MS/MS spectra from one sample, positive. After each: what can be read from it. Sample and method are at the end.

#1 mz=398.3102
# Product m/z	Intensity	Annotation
59.049	100.00	C3H7O+
337.201	28.52
115.112	23.33	C7H15O+
199.148	19.84	C15H19+
89.060	19.60	C4H9O2+
81.070	18.76	C6H9+
95.086	18.66	C7H11+
245.153	18.13
217.159	17.25	C15H21O+
263.164	17.24
121.101	17.20	C9H13+
319.194	16.99
173.154	16.96	C10H21O2+
337.235	15.82
107.086	15.73	C8H11+
381.284	14.59	C19H41O7+
57.070	14.04	C4H9+
235.169	12.83
133.101	12.42	C10H13+
117.055	11.80	C5H9O3+
159.138	11.61	C9H19O2+
93.070	11.41	C7H9+
86.097	11.13
103.075	10.86	C5H11O2+
189.164	9.33	C14H21+
119.085	8.48	C9H11+
67.054	8.40	C5H7+
83.085	8.31	C6H11+
79.054	7.86	C6H7+
360.221	7.45
131.086	7.09	C10H11+
227.143	6.85
161.097	6.67	C11H13O+
109.101	6.62	C8H13+
123.080	6.02	C8H11O+
91.054	5.87	C7H7+
What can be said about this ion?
Likely formula C19H40O7 ([M+NH4]+, ion C19H44NO7+). This scan alone may not settle the call. Confidence 0.85. Retention time: 5.4 min.

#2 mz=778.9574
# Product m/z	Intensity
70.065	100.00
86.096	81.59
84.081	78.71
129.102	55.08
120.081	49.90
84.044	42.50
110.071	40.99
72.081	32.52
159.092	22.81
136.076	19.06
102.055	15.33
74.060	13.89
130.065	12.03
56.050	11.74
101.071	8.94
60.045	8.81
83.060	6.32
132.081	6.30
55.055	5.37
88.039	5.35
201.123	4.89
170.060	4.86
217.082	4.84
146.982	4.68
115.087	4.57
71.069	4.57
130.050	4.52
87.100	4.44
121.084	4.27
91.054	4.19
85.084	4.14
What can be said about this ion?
Small ions: 159.092 C10H11N2+, 136.076 C8H10NO+, 132.081 C9H10N+, 130.065 C9H8N+, 129.102 C6H13N2O+, 120.081 C8H10N+, 110.071 C5H8N3+, 102.055 C4H8NO2+, 101.071 C4H9N2O+, 88.039 C3H6NO2+, 86.096 C5H12N+, 84.081 C5H10N+, 84.044 C4H6NO+, 83.060 C4H7N2+, 74.060 C3H8NO+, 72.081 C4H10N+, 70.065 C4H8N+, 60.045 C2H6NO+, 56.050 C3H6N+, 55.055 C4H7+. No confident formula. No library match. Retention time: 5.4 min.

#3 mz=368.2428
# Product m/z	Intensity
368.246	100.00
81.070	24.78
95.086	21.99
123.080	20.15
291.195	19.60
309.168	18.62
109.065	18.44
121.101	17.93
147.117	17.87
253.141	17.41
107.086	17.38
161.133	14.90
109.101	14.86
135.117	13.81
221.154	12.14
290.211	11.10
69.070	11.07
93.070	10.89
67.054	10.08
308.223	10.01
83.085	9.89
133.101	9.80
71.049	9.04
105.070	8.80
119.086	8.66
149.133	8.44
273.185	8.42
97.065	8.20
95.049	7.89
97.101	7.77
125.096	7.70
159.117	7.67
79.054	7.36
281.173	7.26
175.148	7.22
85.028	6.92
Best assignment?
Losses from the precursor: C2H4O2 to 308.223. Formula candidates: C20H34NO5+ (89% of fragment height). Under C20H34NO5+: assigned ions: 308.223 C18H30NO3+, 291.195 C18H27O3+, 290.211 C18H28NO2+, 273.185 C18H25O2+, 221.154 C14H21O2+, 175.148 C13H19+, 161.133 C12H17+, 159.117 C12H15+, 149.133 C11H17+, 147.117 C11H15+, 135.117 C10H15+, 133.101 C10H13+, 125.096 C8H13O+, 123.080 C8H11O+, 121.101 C9H13+, 119.086 C9H11+, 109.101 C8H13+, 109.065 C7H9O+, 107.086 C8H11+, 105.070 C8H9+, 97.101 C7H13+, 97.065 C6H9O+, 95.086 C7H11+, 95.049 C6H7O+, 93.070 C7H9+, 85.028 C4H5O2+, 83.085 C6H11+, 81.070 C6H9+, 79.054 C6H7+, 71.049 C4H7O+, 69.070 C5H9+, 67.054 C5H7+. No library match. Retention time: 5.4 min.

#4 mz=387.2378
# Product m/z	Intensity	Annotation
95.086	100.00	C7H11+
109.101	90.35	C8H13+
235.169	76.25	C15H23O2+
271.191	66.26	C15H27O4+
83.086	43.66	C6H11+
183.174	43.19	C12H23O+
189.164	42.80	C14H21+
81.070	40.43	C6H9+
133.101	34.50	C10H13+
165.164	34.33	C12H21+
387.238	33.55	C20H35O7+ (precursor)
327.217	32.76	C18H31O5+
60.081	32.52
93.070	28.26	C7H9+
67.054	28.01	C5H7+
121.101	26.44	C9H13+
97.101	24.90	C7H13+
123.117	24.40	C9H15+
85.028	24.23	C4H5O2+
207.174	23.82	C14H23O+
107.086	18.82	C8H11+
137.096	17.80	C9H13O+
119.086	17.52	C9H11+
217.159	16.70
69.070	15.66	C5H9+
199.148	15.14	C15H19+
117.055	14.21	C5H9O3+
151.112	12.57	C10H15O+
236.173	11.19
123.080	10.79	C8H11O+
55.055	10.52	C4H7+
309.206	10.21	C18H29O4+
144.102	9.65
272.194	9.45
57.034	9.15	C3H5O+
79.054	8.67	C6H7+
Annotation?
Likely formula C20H34O7 ([M+H]+, ion C20H35O7+). Confidence 0.82. Retention time: 5.4 min.

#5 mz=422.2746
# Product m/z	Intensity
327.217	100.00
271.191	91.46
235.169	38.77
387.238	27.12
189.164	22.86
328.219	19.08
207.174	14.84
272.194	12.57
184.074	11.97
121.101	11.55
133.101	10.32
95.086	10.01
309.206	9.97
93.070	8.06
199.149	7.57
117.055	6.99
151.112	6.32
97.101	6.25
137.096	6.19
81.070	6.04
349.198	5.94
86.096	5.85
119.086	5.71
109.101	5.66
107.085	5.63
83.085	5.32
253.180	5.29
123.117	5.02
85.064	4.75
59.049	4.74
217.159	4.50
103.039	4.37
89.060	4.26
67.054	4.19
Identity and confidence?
Losses from the precursor: H2O + NH3 to 387.238. Small ions: 151.112 C10H15O+, 137.096 C9H13O+, 133.101 C10H13+, 123.117 C9H15+, 121.101 C9H13+, 119.086 C9H11+, 117.055 C5H9O3+, 109.101 C8H13+, 107.085 C8H11+, 97.101 C7H13+, 95.086 C7H11+, 93.070 C7H9+, 86.096 C5H12N+, 83.085 C6H11+, 81.070 C6H9+. Formula candidates: C20H40NO8+ (79% of fragment height). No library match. Retention time: 5.4 min.

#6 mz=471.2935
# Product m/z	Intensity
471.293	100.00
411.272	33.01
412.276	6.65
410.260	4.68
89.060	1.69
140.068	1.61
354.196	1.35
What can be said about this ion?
Losses from the precursor: C2H4O2 to 411.272. Small ions: 89.060 C4H9O2+. No confident formula. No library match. Retention time: 5.4 min.

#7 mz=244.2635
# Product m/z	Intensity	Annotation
244.264	100.00	C15H34NO+ (precursor)
62.060	17.03	C2H8NO+
57.070	8.63	C4H9+
71.086	7.28	C5H11+
184.170	4.24
85.101	3.85	C6H13+
81.070	3.70	C6H9+
95.086	1.62	C7H11+
69.070	1.61	C5H9+
226.181	1.44
147.117	1.39
83.085	1.37	C6H11+
142.160	1.14	C9H20N+
193.099	1.14
93.070	1.03
107.085	0.97
192.091	0.94
133.101	0.92
109.101	0.92	C8H13+
119.086	0.89
187.148	0.86
163.148	0.86
184.093	0.85
161.133	0.83
121.101	0.78
55.055	0.77	C4H7+
123.117	0.76	C9H15+
183.086	0.75
149.133	0.75
113.060	0.69
Which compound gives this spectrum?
Likely formula C15H33NO ([M+H]+, ion C15H34NO+). Confidence 0.89. Retention time: 5.5 min.
Candidates for C15H33NO [M+H]+, with the chance of each: 0.14 2-(tridecan-2-ylamino)ethanol, CCCCCCCCCCCC(C)NCCO; 0.86 something else

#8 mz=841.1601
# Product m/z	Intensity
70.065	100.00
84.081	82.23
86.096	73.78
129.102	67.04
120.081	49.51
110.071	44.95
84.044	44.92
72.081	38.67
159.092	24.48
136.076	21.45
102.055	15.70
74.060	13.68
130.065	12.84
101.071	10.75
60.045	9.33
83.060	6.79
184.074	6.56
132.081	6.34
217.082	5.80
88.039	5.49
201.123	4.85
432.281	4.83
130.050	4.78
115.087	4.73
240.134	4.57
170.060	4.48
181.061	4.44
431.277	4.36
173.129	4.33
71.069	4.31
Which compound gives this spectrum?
Small ions: 159.092 C10H11N2+, 136.076 C8H10NO+, 132.081 C9H10N+, 130.065 C9H8N+, 129.102 C6H13N2O+, 120.081 C8H10N+, 110.071 C5H8N3+, 102.055 C4H8NO2+, 101.071 C4H9N2O+, 88.039 C3H6NO2+, 86.096 C5H12N+, 84.081 C5H10N+, 84.044 C4H6NO+, 83.060 C4H7N2+, 74.060 C3H8NO+, 72.081 C4H10N+, 70.065 C4H8N+, 60.045 C2H6NO+. No confident formula. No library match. Retention time: 5.6 min.

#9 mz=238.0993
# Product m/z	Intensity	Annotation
238.099	100.00	C13H17ClNO+ (precursor)
220.089	46.36	C13H15ClN+
207.057	41.72	C12H12ClO+
198.113	40.77
125.015	39.97	C7H6Cl+ chlorobenzyl
179.062	35.16	C11H12Cl+
95.086	12.57	C7H11+
81.070	9.78	C6H9+
67.054	9.73	C5H7+
163.031	6.82	C10H8Cl+
109.101	6.21	C8H13+
221.093	5.54
152.026	5.44	C8H7ClN+
189.047	4.86	C12H10Cl+
208.061	4.48
191.143	4.26
121.101	3.78	C9H13+
180.065	3.75
135.117	3.69	C10H15+
153.091	3.63
172.977	3.37
107.086	2.99	C8H11+
57.070	2.99	C4H9+
93.070	2.91	C7H9+
123.117	2.78	C9H15+
126.019	2.70
69.070	2.68	C5H9+
201.164	2.50
87.044	2.49
119.086	2.36	C9H11+
83.085	2.25	C6H11+
219.138	2.09
165.010	2.04	C9H6ClO+
89.060	2.04
133.101	1.96	C10H13+
196.096	1.87
Identity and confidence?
Likely Ketamine, CNC1(c2ccccc2Cl)CCCCC1=O (C13H16ClNO, [M+H]+). Confidence 0.82. Retention time: 5.6 min.
Candidates for C13H16ClNO [M+H]+, with the chance of each: 0.82 Ketamine, CNC1(c2ccccc2Cl)CCCCC1=O; 0.05 1-(2-Chloro-N-methylbenzimidoyl)cyclopentanol, CN=C(c1ccccc1Cl)C1(O)CCCC1; 0.04 1-(2-chlorophenyl)-2-methyliminocyclohexan-1-ol, CN=C1CCCCC1(O)c1ccccc1Cl; 0.09 something else

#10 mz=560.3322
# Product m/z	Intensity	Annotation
184.073	100.00	C5H15NO4P+
104.107	84.72	C5H14NO+
542.325	32.84	C28H49NO7P+
86.096	14.60	C5H12N+
543.328	9.33
103.039	8.69	C4H7O3+
89.060	6.18
524.314	5.42	C28H47NO6P+
125.000	5.26	C2H6O4P+
59.049	4.37	C3H7O+
60.081	4.36	C3H10N+
Which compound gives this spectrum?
Likely formula C28H50NO8P ([M+H]+, ion C28H51NO8P+). Confidence 0.96. Retention time: 5.6 min.

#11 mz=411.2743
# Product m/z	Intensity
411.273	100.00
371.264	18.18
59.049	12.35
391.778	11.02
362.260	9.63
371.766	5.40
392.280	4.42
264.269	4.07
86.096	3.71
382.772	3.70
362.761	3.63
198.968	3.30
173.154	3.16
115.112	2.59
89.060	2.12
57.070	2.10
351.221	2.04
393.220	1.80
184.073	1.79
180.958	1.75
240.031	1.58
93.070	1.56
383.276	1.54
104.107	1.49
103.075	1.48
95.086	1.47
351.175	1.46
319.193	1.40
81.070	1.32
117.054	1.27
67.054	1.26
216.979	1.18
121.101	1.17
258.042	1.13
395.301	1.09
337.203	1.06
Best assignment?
Small ions: 173.154 C10H21O2+, 121.101 C9H13+, 117.054 C5H9O3+, 115.112 C7H15O+, 104.107 C5H14NO+, 103.075 C5H11O2+, 95.086 C7H11+, 93.070 C7H9+, 89.060 C4H9O2+, 86.096 C5H12N+, 81.070 C6H9+, 67.054 C5H7+, 59.049 C3H7O+, 57.070 C4H9+. No confident formula. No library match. Retention time: 5.8 min.

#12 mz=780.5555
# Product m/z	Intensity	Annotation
146.982	100.00	C2H5NaO4P+
86.096	87.84	C5H12N+
70.065	52.64	C4H8N+
84.081	43.31	C5H10N+
129.102	30.71
597.486	30.00
120.081	28.34	C8H10N+
110.071	23.88
780.551	23.44	C42H80NNaO8P+ (precursor)
84.044	22.62	C4H6NO+
721.477	20.31	C39H71NaO8P+
72.081	18.01	C4H10N+
159.092	13.16
136.076	10.37	C8H10NO+
598.489	9.15
95.086	8.98	C7H11+
575.504	8.88
81.070	8.76	C6H9+
102.055	8.02	C4H8NO2+
74.060	7.58	C3H8NO+
56.050	7.45	C3H6N+
184.073	7.39
722.479	6.92
67.054	6.67	C5H7+
130.065	6.43	C9H8N+
57.070	5.84	C4H9+
71.086	5.04	C5H11+
60.045	4.93	C2H6NO+
55.055	4.29	C4H7+
109.101	4.27	C8H13+
101.071	4.26
71.073	4.10
Annotation?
Likely the lipid PC 34:2 (C42H80NO8P, [M+Na]+). Confidence 0.83. Retention time: 5.8 min.

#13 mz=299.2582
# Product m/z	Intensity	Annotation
282.279	100.00
83.086	44.14	C6H11+
69.070	42.85	C5H9+
97.101	42.85	C7H13+
95.086	40.04	C7H11+
81.070	34.86	C6H9+
109.101	23.90	C8H13+
245.227	22.25	C18H29+
111.117	21.92	C8H15+
263.237	21.50	C18H31O+
57.070	20.95	C4H9+
67.054	15.87	C5H7+
121.101	14.73	C9H13+
257.267	13.87
55.055	13.67	C4H7+
71.086	13.21	C5H11+
107.086	12.51	C8H11+
133.101	12.51	C10H13+
123.117	12.24	C9H15+
147.117	12.20	C11H15+
135.117	12.14	C10H15+
252.268	12.13
93.070	12.03	C7H9+
149.133	11.77	C11H17+
299.257	10.46	C18H35O3+ (precursor)
161.133	10.33	C12H17+
85.101	10.23	C6H13+
119.086	9.59	C9H11+
280.235	9.41
264.269	8.50
165.128	8.19
163.148	8.11	C12H19+
175.148	8.03
113.096	8.02	C7H13O+
179.143	7.37
56.050	7.37
Annotation?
Likely formula C18H34O3 ([M+H]+, ion C18H35O3+). Confidence 0.80. Retention time: 5.9 min.
Candidates for C18H34O3 [M+H]+, with the chance of each: 0.46 9-Oxooctadecanoic acid, CCCCCCCCCC(=O)CCCCCCCC(=O)O; 0.05 10-Oxooctadecanoic acid, CCCCCCCCC(=O)CCCCCCCCC(=O)O; 0.04 FA 18:1+1O, CCCCCCCCC1OC1CCCCCCCC(=O)O; 0.45 something else

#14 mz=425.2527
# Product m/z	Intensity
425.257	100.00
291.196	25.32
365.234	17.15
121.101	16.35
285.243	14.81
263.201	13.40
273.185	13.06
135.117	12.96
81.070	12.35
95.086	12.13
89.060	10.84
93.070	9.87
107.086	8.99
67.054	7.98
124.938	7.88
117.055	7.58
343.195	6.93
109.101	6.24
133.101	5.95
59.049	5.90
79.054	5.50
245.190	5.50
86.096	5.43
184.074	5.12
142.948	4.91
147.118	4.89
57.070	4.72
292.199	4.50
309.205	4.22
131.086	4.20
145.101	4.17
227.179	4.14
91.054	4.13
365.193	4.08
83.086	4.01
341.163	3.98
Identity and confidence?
Losses from the precursor: C6H10O5 to 263.201, C6H12O6 to 245.190. Small ions: 147.118 C11H15+, 145.101 C11H13+, 135.117 C10H15+, 133.101 C10H13+, 131.086 C10H11+, 121.101 C9H13+, 117.055 C5H9O3+, 109.101 C8H13+, 107.086 C8H11+, 95.086 C7H11+, 93.070 C7H9+, 91.054 C7H7+, 89.060 C4H9O2+, 86.096 C5H12N+, 83.086 C6H11+, 81.070 C6H9+, 79.054 C6H7+, 67.054 C5H7+, 59.049 C3H7O+, 57.070 C4H9+. No confident formula. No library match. Retention time: 5.9 min.

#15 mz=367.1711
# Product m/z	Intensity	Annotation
367.172	100.00	C17H28NaO7+ (precursor)
307.152	30.91	C15H24NaO5+
209.115	21.42	C10H18NaO3+
285.170	5.76	C15H25O5+
308.155	4.74
159.065	2.55	C7H11O4+
210.118	2.31
81.070	2.20	C6H9+
181.047	1.69	C7H10NaO4+
187.133	1.51	C10H19O3+
67.054	1.32	C5H7+
What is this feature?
Best ion formula, uncertain: C17H28NaO7+. Retention time: 6.0 min.

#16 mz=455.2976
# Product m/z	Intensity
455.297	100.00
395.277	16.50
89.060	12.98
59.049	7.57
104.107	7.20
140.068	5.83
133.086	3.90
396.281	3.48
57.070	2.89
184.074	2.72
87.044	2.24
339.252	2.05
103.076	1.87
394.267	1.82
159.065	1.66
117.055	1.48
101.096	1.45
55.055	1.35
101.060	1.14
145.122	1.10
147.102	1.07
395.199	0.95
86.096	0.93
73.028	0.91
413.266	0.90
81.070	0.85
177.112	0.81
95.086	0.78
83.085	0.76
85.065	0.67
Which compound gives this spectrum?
Losses from the precursor: C2H4O2 to 395.277. Small ions: 159.065 C7H11O4+, 147.102 C7H15O3+, 145.122 C8H17O2+, 133.086 C6H13O3+, 117.055 C5H9O3+, 104.107 C5H14NO+, 103.076 C5H11O2+, 101.096 C6H13O+, 101.060 C5H9O2+, 89.060 C4H9O2+, 87.044 C4H7O2+, 86.096 C5H12N+, 81.070 C6H9+, 73.028 C3H5O2+, 59.049 C3H7O+, 57.070 C4H9+, 55.055 C4H7+. No confident formula. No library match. Retention time: 6.2 min.

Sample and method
Source: Baboon
Acquired on: Q Exactive
Study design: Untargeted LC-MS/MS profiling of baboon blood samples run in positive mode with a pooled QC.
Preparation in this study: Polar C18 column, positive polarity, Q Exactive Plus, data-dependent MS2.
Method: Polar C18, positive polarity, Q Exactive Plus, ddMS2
Material: blood
Title: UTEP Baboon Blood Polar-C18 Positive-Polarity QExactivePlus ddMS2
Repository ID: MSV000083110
